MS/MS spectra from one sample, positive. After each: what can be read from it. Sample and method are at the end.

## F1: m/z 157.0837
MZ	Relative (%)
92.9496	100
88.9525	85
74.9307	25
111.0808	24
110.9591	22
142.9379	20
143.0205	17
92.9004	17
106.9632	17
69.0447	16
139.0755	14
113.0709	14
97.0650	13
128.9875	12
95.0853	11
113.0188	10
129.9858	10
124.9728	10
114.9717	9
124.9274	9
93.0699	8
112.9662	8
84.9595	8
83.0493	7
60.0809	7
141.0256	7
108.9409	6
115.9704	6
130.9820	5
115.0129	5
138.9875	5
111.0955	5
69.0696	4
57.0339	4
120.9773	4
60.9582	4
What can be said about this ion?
Formula: undetermined. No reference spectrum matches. Retention time: 7.7 min.

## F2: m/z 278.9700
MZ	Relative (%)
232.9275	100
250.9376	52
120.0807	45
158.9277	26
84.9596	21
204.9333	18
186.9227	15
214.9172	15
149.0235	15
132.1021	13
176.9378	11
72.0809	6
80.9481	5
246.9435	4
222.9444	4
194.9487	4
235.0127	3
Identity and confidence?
Likely inorganic or metal-containing ion. Retention time: 7.7 min.

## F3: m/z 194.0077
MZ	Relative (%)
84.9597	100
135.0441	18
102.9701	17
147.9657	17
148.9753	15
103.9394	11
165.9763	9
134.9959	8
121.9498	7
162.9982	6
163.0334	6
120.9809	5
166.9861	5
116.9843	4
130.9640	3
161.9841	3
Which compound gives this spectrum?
Likely inorganic or metal-containing ion. Retention time: 7.7 min.

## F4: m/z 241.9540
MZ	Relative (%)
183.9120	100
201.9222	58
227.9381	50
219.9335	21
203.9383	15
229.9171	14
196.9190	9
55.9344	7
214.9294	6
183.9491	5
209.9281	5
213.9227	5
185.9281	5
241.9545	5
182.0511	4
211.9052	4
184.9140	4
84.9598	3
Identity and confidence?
Likely inorganic or metal-containing ion. Retention time: 7.7 min.

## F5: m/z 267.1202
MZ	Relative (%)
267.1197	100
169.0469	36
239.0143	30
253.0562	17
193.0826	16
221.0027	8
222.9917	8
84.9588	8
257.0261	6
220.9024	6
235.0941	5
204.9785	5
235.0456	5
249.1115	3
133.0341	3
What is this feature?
Mass differences fit CH4O to 235.0941. Peaks explained: 235.0941 C11H16NaO4+, 193.0826 C9H14NaO3+, 169.0469 C6H10NaO4+. Likely formula C12H20O5 ([M+Na]+, ion C12H20NaO5+). Retention time: 7.7 min.

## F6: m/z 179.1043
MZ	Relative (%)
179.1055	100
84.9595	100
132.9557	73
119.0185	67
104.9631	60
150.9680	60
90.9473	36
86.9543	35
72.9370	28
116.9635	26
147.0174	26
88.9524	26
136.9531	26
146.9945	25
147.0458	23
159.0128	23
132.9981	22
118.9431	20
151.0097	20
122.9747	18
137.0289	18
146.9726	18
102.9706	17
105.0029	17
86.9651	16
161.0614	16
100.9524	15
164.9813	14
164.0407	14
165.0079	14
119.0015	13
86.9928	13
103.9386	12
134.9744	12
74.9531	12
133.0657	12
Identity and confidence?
Ion formula C9H16NaO2+; adduct and structure open. Possibly formed in the source. Much of the strong signal is not assigned to this ion. Retention time: 7.7 min.

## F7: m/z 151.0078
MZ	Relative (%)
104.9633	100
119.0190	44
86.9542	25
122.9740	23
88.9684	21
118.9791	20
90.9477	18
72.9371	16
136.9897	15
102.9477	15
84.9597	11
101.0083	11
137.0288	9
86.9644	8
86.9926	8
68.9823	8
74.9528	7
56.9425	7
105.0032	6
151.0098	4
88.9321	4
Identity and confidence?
Likely inorganic or metal-containing ion. Retention time: 7.7 min.

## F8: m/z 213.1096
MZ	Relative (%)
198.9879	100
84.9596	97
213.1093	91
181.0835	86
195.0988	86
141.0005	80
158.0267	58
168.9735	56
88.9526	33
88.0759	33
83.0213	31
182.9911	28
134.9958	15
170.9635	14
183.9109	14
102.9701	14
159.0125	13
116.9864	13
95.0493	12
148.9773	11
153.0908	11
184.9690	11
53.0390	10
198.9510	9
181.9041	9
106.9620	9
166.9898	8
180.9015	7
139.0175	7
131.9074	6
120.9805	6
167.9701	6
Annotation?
Mass differences fit H2O to 195.0988, CH4O to 181.0835. Ion formula probably C9H18NaO4+. The call may need more than this one scan. Much of the strong signal is not assigned to this ion. Retention time: 7.7 min.

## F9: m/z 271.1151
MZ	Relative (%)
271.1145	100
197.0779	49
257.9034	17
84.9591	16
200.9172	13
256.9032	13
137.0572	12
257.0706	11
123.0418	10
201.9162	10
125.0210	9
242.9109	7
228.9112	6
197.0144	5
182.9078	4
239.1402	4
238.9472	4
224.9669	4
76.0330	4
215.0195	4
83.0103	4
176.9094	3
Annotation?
Ion formula C11H20NaO6+; adduct and structure open. This ion alone may not settle the call. Retention time: 7.7 min.

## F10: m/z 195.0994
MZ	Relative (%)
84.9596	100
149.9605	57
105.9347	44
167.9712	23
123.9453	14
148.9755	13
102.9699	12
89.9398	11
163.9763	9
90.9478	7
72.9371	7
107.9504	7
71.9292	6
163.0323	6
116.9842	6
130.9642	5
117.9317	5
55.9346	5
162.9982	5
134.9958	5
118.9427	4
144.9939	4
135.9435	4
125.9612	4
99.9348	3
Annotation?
Likely inorganic or metal-containing ion. Retention time: 7.7 min.

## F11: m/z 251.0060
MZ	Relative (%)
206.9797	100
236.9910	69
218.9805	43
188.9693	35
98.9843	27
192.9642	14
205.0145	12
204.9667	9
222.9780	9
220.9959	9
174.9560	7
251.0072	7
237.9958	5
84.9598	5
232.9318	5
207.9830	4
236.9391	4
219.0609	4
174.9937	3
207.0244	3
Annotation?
Likely inorganic or metal-containing ion. Retention time: 7.7 min.

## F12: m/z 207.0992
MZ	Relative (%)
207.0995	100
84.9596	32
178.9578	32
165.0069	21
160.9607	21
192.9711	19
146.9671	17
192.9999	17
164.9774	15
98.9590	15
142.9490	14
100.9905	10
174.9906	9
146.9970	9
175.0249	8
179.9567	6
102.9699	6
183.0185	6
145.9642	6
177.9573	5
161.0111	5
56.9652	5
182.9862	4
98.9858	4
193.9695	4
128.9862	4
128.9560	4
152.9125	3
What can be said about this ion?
Ion formula probably C10H16NaO3+. This ion alone may not settle the call. Much of the strong signal is not assigned to this ion. Retention time: 7.7 min.

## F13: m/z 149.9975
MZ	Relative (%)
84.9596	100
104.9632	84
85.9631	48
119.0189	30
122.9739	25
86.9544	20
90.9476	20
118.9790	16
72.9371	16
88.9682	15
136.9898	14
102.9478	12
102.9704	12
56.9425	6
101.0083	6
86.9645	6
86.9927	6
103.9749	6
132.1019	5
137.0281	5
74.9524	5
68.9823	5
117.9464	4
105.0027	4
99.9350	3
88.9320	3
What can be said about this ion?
Likely inorganic or metal-containing ion. Retention time: 7.7 min.

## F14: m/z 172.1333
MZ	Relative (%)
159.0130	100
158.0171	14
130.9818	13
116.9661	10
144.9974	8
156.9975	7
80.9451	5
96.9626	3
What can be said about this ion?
Ion formula probably C9H18NO2+. The call may need more than this one scan. Much of the strong signal is not assigned to this ion. Retention time: 7.7 min.

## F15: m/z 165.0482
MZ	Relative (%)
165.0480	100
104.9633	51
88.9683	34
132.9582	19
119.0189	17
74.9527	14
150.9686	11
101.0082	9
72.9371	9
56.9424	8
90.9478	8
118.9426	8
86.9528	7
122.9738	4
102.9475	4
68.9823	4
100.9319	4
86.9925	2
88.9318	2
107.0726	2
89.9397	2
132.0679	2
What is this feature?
Likely inorganic or metal-containing ion. Retention time: 7.7 min.

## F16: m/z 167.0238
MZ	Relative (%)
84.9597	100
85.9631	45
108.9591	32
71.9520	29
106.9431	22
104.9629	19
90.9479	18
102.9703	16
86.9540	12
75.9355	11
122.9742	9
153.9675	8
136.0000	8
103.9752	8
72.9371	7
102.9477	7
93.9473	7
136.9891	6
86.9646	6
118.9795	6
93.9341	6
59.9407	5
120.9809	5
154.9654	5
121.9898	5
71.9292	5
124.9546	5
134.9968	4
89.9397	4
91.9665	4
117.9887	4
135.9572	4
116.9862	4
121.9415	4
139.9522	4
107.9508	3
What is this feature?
Likely inorganic or metal-containing ion. Retention time: 7.7 min.

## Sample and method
Source: Mus musculus
Instrument: Q Exactive HF
Sample: material: pancreatic islets
Data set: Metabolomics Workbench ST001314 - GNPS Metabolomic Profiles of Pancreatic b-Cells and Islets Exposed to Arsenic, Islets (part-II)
